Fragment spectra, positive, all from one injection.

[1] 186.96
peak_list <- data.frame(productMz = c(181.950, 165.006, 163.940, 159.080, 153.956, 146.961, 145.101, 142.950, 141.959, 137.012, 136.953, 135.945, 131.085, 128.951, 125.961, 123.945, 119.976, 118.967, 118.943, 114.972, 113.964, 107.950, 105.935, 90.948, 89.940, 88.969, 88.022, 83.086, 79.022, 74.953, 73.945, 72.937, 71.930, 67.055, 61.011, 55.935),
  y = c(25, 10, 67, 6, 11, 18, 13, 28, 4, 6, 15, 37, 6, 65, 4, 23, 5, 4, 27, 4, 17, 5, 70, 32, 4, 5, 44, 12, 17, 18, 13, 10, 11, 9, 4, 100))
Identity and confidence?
Reads as inorganic or metal-containing ion. (p = 0.80). Elutes at 3.2 min.

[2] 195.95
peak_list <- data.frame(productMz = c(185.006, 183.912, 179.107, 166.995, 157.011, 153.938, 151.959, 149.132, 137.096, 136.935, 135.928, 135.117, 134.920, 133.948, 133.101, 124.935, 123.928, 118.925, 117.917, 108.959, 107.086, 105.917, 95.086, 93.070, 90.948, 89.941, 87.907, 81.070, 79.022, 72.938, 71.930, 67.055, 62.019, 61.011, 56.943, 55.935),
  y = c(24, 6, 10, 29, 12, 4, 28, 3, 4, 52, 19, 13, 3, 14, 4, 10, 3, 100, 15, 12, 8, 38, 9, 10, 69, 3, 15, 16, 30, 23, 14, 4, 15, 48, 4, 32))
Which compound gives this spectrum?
Reads as inorganic or metal-containing ion. (p = 0.80). Elutes at 3.2 min.

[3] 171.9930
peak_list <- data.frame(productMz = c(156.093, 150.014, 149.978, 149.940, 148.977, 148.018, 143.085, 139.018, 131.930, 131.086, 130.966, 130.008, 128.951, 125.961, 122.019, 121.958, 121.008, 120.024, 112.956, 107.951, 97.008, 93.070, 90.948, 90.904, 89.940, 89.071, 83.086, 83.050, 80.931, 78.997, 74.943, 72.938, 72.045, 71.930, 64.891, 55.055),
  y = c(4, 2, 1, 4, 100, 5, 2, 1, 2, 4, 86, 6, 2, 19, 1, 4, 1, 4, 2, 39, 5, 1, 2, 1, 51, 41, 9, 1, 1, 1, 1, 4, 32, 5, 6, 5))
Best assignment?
Reads as inorganic or metal-containing ion. (p = 0.80). Elutes at 3.1 min.

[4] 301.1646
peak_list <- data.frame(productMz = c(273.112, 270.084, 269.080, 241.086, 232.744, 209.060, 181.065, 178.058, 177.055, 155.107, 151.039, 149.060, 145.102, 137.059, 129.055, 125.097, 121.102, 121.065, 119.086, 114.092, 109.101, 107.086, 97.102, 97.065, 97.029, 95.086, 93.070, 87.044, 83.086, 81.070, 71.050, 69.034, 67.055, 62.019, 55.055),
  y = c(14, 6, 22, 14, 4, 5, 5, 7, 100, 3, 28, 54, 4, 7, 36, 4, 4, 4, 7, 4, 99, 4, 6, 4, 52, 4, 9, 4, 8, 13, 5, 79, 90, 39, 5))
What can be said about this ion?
Small ions: 119.086 C9H11+, 109.101 C8H13+, 97.102 C7H13+, 97.029 C5H5O2+, 93.070 C7H9+, 83.086 C6H11+, 81.070 C6H9+, 71.050 C4H7O+, 69.034 C4H5O+, 67.055 C5H7+, 55.055 C4H7+. Elutes at 3.1 min.

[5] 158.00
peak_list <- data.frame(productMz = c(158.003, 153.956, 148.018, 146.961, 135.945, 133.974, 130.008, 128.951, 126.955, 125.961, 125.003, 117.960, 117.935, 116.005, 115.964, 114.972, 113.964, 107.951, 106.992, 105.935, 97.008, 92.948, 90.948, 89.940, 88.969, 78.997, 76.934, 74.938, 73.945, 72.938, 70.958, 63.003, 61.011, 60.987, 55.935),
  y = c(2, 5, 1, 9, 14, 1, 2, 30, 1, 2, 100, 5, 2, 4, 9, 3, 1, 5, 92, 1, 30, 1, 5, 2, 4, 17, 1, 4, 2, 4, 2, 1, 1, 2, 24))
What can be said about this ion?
Reads as inorganic or metal-containing ion. (p = 0.80). Elutes at 3.1 min.

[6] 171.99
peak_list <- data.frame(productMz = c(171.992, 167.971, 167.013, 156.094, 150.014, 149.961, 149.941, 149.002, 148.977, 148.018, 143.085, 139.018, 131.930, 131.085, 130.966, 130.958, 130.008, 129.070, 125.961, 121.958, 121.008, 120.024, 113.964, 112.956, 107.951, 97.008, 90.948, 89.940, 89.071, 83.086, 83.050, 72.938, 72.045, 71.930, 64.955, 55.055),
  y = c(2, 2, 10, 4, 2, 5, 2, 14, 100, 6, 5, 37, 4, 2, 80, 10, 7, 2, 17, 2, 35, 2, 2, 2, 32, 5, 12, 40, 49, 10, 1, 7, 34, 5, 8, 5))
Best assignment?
Reads as inorganic or metal-containing ion. (p = 0.80). Elutes at 3.1 min.

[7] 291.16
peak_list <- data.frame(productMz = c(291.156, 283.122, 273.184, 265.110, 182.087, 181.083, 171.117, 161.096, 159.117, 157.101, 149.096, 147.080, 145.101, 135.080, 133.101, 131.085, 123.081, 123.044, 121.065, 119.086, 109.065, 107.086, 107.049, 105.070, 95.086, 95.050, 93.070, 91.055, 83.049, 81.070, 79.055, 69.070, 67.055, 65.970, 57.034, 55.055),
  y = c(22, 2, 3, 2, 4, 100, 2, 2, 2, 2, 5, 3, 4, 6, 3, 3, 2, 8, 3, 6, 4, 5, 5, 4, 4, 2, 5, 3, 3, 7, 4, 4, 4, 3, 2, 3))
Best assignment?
Small ions: 119.086 C9H11+, 107.086 C8H11+, 93.070 C7H9+, 81.070 C6H9+. Elutes at 3.2 min.

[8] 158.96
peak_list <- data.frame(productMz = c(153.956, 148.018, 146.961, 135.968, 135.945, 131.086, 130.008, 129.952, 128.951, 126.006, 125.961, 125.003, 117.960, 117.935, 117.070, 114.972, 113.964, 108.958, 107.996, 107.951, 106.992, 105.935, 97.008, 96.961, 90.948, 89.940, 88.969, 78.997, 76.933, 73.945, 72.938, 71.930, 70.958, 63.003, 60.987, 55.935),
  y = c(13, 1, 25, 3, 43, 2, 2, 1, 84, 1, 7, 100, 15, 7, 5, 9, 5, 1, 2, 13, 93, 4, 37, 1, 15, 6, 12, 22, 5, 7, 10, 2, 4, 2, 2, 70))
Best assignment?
Reads as inorganic or metal-containing ion. (p = 0.80). Elutes at 3.0 min.

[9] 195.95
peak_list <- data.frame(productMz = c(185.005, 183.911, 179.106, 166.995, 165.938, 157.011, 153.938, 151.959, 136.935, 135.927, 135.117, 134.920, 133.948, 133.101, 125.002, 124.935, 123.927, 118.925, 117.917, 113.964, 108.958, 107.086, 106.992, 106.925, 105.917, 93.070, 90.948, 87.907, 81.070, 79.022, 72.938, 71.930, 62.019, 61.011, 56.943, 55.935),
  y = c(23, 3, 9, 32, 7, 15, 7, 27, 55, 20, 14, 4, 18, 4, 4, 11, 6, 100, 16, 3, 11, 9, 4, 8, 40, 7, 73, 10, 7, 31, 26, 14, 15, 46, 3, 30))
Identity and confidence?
Reads as inorganic or metal-containing ion. (p = 0.80). Elutes at 3.1 min.

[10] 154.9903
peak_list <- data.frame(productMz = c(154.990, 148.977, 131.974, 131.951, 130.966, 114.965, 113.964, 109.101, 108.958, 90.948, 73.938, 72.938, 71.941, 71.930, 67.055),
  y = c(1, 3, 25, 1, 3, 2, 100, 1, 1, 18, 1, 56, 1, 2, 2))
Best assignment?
Reads as inorganic or metal-containing ion. (p = 0.80). Elutes at 3.1 min.

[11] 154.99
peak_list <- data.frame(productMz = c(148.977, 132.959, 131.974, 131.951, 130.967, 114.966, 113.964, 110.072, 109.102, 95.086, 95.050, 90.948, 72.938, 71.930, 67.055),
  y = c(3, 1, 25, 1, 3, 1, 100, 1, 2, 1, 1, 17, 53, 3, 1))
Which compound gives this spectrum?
Reads as inorganic or metal-containing ion. (p = 0.80). Elutes at 3.2 min.

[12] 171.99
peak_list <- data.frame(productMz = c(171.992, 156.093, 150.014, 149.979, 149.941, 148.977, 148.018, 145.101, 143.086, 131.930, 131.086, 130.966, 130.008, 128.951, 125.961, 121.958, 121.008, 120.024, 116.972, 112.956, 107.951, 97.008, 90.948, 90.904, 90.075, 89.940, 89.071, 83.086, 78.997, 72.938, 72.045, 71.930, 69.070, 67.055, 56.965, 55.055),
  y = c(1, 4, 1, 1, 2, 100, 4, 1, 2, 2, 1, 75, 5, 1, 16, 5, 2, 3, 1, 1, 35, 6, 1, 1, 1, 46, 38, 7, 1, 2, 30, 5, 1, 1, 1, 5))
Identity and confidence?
Reads as inorganic or metal-containing ion. (p = 0.80). Elutes at 3.2 min.

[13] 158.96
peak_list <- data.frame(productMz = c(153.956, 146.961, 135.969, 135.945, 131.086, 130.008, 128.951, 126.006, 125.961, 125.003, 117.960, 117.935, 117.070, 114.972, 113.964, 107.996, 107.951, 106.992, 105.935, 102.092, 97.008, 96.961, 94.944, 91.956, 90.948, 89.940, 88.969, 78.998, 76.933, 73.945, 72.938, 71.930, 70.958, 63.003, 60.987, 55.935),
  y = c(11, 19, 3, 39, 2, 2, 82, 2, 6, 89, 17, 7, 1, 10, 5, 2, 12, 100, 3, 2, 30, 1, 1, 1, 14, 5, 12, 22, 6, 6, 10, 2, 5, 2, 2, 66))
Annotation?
Reads as inorganic or metal-containing ion. (p = 0.80). Elutes at 3.2 min.

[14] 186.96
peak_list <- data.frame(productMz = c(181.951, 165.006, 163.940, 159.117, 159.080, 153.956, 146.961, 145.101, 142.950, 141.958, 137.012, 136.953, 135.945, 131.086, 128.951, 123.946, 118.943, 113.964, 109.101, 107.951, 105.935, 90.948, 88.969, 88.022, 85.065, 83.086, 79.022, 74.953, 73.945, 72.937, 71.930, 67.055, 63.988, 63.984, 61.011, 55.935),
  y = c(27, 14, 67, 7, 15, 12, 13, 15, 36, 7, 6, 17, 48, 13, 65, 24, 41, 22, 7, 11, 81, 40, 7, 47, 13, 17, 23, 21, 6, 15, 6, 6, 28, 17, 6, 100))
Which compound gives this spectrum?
Reads as inorganic or metal-containing ion. (p = 0.80). Elutes at 3.1 min.

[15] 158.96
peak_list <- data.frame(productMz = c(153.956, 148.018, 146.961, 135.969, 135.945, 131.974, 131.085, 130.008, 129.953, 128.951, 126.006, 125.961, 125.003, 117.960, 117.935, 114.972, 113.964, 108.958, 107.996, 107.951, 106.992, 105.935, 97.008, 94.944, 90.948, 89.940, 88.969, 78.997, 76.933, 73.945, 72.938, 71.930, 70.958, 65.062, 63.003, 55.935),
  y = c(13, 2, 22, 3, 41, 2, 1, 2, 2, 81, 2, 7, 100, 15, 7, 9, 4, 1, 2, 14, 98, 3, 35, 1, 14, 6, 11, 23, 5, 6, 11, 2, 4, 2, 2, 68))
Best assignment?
Reads as inorganic or metal-containing ion. (p = 0.80). Elutes at 3.1 min.

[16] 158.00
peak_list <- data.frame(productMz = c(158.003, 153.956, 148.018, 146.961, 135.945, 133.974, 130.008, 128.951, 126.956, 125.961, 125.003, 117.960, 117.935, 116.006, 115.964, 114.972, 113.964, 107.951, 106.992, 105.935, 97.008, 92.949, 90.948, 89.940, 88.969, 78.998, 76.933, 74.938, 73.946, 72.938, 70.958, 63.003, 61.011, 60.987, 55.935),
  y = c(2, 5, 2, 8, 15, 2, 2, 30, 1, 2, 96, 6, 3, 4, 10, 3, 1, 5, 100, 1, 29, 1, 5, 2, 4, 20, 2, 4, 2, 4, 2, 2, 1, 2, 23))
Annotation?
Reads as inorganic or metal-containing ion. (p = 0.80). Elutes at 3.1 min.

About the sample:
Organism or sample type: Euphorbiaceae
Acquired on: Q-Exactive Plus
Preparation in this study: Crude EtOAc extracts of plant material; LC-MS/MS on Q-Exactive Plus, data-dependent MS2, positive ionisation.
Setting: New Caledonia
Extract: ethyl acetate
Material: plant crude extract
Method: Q-Exactive Plus, ddMS2, positive mode
Title: New Caledonian Euphorbiaceae part2
